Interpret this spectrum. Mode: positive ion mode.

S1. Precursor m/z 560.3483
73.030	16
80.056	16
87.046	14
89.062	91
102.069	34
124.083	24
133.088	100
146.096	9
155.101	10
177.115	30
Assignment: Ion formula probably C28H50NO10+. This spectrum alone may not be enough to confirm it. Elutes at 4.5 min.
Assigned peaks: 133.088: C6H13O3+; 87.046: C4H7O2+; 73.030: C3H5O2+

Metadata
Organism: Homo sapiens
MS platform: maXis
Study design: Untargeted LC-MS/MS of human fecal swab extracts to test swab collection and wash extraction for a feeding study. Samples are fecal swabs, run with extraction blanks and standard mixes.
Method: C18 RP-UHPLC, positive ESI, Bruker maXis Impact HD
Material: feces (swab extract)
Extract: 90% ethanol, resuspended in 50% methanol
Study: feeding study
Repository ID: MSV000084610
